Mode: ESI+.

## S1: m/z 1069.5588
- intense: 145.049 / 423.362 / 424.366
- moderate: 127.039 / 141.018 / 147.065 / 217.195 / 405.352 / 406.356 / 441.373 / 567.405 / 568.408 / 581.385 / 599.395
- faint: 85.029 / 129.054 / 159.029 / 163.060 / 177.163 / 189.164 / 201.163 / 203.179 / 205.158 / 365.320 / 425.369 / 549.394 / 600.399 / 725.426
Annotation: Likely Soyasaponin bg, CC1=C(O)C(=O)CC(OC2CC(C)(C)CC3C4=CCC5C6(C)CCC(OC7OC(C(=O)O)C(O)C(O)C7OC7OC(CO)C(O)C(O)C7OC7OC(C)C(O)C(O)C7O)C(C)(CO)C6CCC5(C)C4(C)CCC23C)O1 or a close isomer (C54H84O21, [M+H]+). Observed at 6.1 min.
Ranked candidates for C54H84O21 [M+H]+: Soyasaponin bg, CC1=C(O)C(=O)CC(OC2CC(C)(C)CC3C4=CCC5C6(C)CCC(OC7OC(C(=O)O)C(O)C(O)C7OC7OC(CO)C(O)C(O)C7OC7OC(C)C(O)C(O)C7O)C(C)(CO)C6CCC5(C)C4(C)CCC23C)O1 0.72; none of these 0.28

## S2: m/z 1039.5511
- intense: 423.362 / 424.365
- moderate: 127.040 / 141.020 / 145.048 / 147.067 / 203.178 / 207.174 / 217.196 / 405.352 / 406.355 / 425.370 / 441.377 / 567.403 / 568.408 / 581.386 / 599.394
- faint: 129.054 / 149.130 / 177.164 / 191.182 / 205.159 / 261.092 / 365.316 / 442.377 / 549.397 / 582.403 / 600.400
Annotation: Likely 3-Rha(1-2)Ara(1-2)GluA-22-DDMP Soyasaponenol B (NMR), CC1=C(O)C(=O)CC(OC2CC(C)(C)CC3C4=CCC5C6(C)CCC(OC7OC(C(=O)O)C(O)C(O)C7OC7OCC(O)C(O)C7OC7OC(C)C(O)C(O)C7O)C(C)(CO)C6CCC5(C)C4(C)CCC23C)O1 or a close isomer (C53H82O20, [M+H]+). Class: Organooxygen compounds. Observed at 6.2 min.
Ranked candidates for C53H82O20 [M+H]+: 3-Rha(1-2)Ara(1-2)GluA-22-DDMP Soyasaponenol B (NMR), CC1=C(O)C(=O)CC(OC2CC(C)(C)CC3C4=CCC5C6(C)CCC(OC7OC(C(=O)O)C(O)C(O)C7OC7OCC(O)C(O)C7OC7OC(C)C(O)C(O)C7O)C(C)(CO)C6CCC5(C)C4(C)CCC23C)O1 0.80; none of these 0.20

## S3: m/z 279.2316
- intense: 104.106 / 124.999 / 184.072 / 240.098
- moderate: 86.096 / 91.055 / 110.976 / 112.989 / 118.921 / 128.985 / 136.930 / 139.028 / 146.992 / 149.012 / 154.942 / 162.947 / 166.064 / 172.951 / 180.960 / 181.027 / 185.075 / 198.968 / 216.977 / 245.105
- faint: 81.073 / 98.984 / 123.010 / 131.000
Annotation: Fragments with one fitting formula: 86.096 C5H12N+. Observed at 6.4 min.

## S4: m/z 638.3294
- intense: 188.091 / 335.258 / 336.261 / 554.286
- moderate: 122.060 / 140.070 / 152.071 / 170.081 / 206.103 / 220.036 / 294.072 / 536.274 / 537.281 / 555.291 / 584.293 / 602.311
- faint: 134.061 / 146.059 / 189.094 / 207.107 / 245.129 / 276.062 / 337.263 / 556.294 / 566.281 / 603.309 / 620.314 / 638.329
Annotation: [M+H]+ of C29H52NO12P; a weak lead is Hexosyl LPE 18:3, CCC=CCC=CCC=CCCCCCCCC(=O)OC(CO)COP(=O)(O)OCCNC1OC(CO)C(O)C(O)C1O or something close to it. Class: Glycerophospholipids. Observed at 6.3 min.
Ranked candidates for C29H52NO12P [M+H]+: Hexosyl LPE 18:3, CCC=CCC=CCC=CCCCCCCCC(=O)OC(CO)COP(=O)(O)OCCNC1OC(CO)C(O)C(O)C1O 0.19; CCC=CCC=CCC=CCCCCCCCC(=O)OCC(O)COP(=O)(O)OCCNCC1(O)OCC(O)C(O)C1O (in silico) 0.07; CCC=CCC=CCC=CCCCCCCCC(=O)OC(CO)COP(=O)(O)OCCNCC1(O)OCC(O)C(O)C1O (in silico) 0.04; none of these 0.70

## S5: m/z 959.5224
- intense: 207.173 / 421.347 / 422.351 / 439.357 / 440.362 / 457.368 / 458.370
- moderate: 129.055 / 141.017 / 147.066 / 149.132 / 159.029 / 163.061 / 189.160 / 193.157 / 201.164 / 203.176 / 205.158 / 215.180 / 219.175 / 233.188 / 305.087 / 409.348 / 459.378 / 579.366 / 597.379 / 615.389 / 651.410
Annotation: [M+H]+ of C48H78O19; a weak lead is CC1OC(OC2C(OC3C(OC4CCC5(C)C(CCC6(C)C5CC=C5C7CC(C)(CO)CC(O)C7(C)CCC56C)C4(C)CO)OC(C(=O)O)C(O)C3O)OC(CO)C(O)C2O)C(O)C(O)C1O or something close to it. Observed at 5.0 min.
Ranked candidates for C48H78O19 [M+H]+: CC1OC(OC2C(OC3C(OC4CCC5(C)C(CCC6(C)C5CC=C5C7CC(C)(CO)CC(O)C7(C)CCC56C)C4(C)CO)OC(C(=O)O)C(O)C3O)OC(CO)C(O)C2O)C(O)C(O)C1O 0.26; soyasaponin A3, CC1OC(OC2C(OC3C(OC4CCC5(C)C(CCC6(C)C5CC=C5C7CC(C)(C)C(O)C(O)C7(C)CCC56C)C4(C)CO)OC(C(=O)O)C(O)C3O)OC(CO)C(O)C2O)C(O)C(O)C1O 0.11; CC1OC(OC2C(OC3C(OC4CCC5(C)C(CCC6(C)C5CC=C5C7CC(C)(CO)C(C)C(O)C7(C)CCC56C)C4CO)OC(C(=O)O)C(O)C3O)OC(CO)C(O)C2O)C(O)C(O)C1O 0.05; none of these 0.58

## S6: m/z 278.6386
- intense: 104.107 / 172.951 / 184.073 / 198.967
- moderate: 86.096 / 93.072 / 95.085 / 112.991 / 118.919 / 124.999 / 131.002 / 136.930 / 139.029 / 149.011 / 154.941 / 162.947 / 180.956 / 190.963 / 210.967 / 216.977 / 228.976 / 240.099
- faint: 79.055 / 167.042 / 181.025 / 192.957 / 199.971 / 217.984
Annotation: Unassigned. Observed at 6.5 min.

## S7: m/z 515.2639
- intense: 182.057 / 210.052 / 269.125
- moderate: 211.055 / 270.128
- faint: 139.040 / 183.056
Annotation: Best ion formula, uncertain: C28H36N4NaO4+. Observed at 1.4 min.

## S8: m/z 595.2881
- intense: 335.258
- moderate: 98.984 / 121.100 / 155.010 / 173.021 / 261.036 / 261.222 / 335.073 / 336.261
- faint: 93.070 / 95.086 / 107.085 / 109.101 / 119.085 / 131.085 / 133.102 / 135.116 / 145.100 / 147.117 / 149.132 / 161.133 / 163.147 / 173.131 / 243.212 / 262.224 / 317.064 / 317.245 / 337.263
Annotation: Peaks explained: 335.258 C21H35O3+, 261.222 C18H29O+, 155.010 C3H8O5P+, 98.984 H4O4P+. Likely the lipid LPI 18:3 (C27H47O12P, [M+H]+). Observed at 6.3 min.

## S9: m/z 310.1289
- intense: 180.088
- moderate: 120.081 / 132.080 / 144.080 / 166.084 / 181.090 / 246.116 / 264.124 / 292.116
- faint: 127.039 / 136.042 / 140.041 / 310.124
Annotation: Losses from the precursor: CH2O2 to 264.124. The ion is C15H20NO6+. A better scan would help confirm this. Observed at 0.5 min.

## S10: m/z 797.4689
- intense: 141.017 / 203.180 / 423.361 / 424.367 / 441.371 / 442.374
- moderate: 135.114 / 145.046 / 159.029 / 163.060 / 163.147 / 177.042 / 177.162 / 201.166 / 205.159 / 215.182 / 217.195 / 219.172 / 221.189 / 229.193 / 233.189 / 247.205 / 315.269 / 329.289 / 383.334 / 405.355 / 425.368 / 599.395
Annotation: [M+H]+ of C42H68O14; a weak lead is Soyasaponin III, CC1(C)CC(O)C2(C)CCC3(C)C(=CCC4C5(C)CCC(OC6OC(C(=O)O)C(O)C(O)C6OC6OC(CO)C(O)C(O)C6O)C(C)(CO)C5CCC43C)C2C1 or something close to it. Class: Prenol lipids. Observed at 5.9 min.
Ranked candidates for C42H68O14 [M+H]+: Soyasaponin III, CC1(C)CC(O)C2(C)CCC3(C)C(=CCC4C5(C)CCC(OC6OC(C(=O)O)C(O)C(O)C6OC6OC(CO)C(O)C(O)C6O)C(C)(CO)C5CCC43C)C2C1 0.68; CC1(C)CC2C3=CCC4C5(C)CCC(OC6OC(C(=O)O)C(O)C(O)C6OC6OC(CO)C(O)C(O)C6O)C(C)(CO)C5CCC4(C)C3(C)CCC2(C)CC1O 0.07; none of these 0.25

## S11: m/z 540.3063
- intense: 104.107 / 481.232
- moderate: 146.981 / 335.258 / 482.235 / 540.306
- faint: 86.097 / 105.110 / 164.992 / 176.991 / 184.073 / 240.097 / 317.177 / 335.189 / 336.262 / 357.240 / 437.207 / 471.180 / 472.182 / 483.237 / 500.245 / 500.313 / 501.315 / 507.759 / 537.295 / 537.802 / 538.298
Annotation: Losses from the precursor: C3H9N to 481.232. Peaks explained: 481.232 C23H39NaO7P+, 146.981 C2H5NaO4P+, 104.107 C5H14NO+. C26H48NNaO7P+; most likely C26H48NO7P as [M+Na]+. No structure assigned. Class: Glycerophospholipids. Observed at 6.5 min.

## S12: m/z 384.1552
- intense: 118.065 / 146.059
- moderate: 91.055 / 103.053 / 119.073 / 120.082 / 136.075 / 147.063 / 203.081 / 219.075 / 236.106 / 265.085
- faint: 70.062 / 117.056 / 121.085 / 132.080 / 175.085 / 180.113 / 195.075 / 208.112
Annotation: Best ion formula, uncertain: C20H22N3O5+. Observed at 3.7 min.

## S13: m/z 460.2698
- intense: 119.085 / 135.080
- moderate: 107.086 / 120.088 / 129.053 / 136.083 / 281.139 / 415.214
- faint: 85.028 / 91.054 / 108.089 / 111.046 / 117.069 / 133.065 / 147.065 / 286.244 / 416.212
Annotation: Fragments with one fitting formula: 107.086 C8H11+. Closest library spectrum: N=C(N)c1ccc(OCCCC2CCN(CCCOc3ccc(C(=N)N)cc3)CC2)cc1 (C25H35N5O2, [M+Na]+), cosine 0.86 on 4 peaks; too weak to name it. Observed at 6.3 min.

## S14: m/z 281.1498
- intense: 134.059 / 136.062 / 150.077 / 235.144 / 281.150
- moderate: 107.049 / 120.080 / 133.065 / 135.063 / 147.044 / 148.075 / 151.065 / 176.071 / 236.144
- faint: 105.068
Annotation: Losses from the precursor: CH2O2 to 235.144. Likely Tyrosyl-Valine, CC(C)C(NC(=O)C(N)Cc1ccc(O)cc1)C(=O)O or a close isomer (C14H20N2O4, [M+H]+). Class: Carboxylic acids and derivatives. A better scan would help confirm this. Observed at 0.5 min.
Ranked candidates for C14H20N2O4 [M+H]+: Tyrosyl-Valine, CC(C)C(NC(=O)C(N)Cc1ccc(O)cc1)C(=O)O 0.88; none of these 0.12

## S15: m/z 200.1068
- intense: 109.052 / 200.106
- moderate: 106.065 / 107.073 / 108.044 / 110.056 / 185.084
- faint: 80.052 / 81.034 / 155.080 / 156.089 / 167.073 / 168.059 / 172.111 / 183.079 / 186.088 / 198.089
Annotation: [M+H]+ of C13H13NO; a weak lead is 3-(4-methylanilino)phenol, Cc1ccc(Nc2cccc(O)c2)cc1 or something close to it. Class: Benzene and substituted derivatives. Observed at 5.6 min.

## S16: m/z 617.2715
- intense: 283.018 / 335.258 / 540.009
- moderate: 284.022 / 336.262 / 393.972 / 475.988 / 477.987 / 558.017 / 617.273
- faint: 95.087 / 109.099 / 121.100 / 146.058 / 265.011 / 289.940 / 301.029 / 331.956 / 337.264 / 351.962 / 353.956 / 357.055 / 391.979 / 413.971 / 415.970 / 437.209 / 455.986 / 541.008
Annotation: C27H47NaO12P+; most likely C27H47O12P as [M+Na]+. No structure assigned. Class: Glycerophospholipids. Observed at 6.2 min.

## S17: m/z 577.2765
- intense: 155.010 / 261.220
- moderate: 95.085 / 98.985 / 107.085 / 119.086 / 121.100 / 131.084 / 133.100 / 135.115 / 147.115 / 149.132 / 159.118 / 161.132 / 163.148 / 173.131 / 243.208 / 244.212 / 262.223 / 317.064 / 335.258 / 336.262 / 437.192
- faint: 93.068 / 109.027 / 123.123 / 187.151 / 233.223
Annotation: Fragments: 261.220 C18H29O+, 155.010 C3H8O5P+. Best ion formula, uncertain: C27H46O11P+. Observed at 6.3 min.

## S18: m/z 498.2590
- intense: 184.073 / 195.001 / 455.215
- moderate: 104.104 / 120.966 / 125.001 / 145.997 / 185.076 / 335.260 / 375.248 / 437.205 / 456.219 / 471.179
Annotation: A weak lead: LPE 18:3, C23H42NO7P, [M+Na]+. Observed at 6.5 min.

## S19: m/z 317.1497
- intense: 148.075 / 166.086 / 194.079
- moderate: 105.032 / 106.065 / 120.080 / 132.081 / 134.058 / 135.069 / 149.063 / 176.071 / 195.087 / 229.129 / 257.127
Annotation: Peaks explained: 257.127 C15H17N2O2+, 194.079 C10H12NO3+, 176.071 C10H10NO2+, 166.086 C9H12NO2+, 148.075 C9H10NO+, 106.065 C7H8N+. C17H21N2O4+; most likely C17H20N2O4 as [M+H]+. No structure assigned. Observed at 4.3 min.
Ranked candidates for C17H20N2O4 [M+H]+: Cc1c(C=O)[nH]c(Cc2[nH]c(C=O)c(C)c2CCC(=O)O)c1C (in silico) 0.13; Cc1c(C=O)[nH]c(Cc2[nH]c(C=O)c(CCC(=O)O)c2C)c1C (in silico) 0.03; none of these 0.84

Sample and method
Source given for the study: food fermentation metagenome
MS platform: maXis
Preparation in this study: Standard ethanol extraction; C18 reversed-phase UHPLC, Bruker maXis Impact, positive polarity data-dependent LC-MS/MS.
Study design: Untargeted LC-MS/MS metabolomics of a plate of fermented food samples (pickles, yogurt, tempeh, miso, bread, chocolate, salami and others) from the Global FoodOmics project. Samples are ethanol extracts with no designed treatment comparison; foods differ by type.
Method: maXis Impact, C18 RP-UHPLC, positive mode LC-MS/MS
Extract: ethanol
Material: Tempeh_fermented_soybean_product
Food description: raw lentil tempeh
Title: GFOP - Food - Plate4 fermented
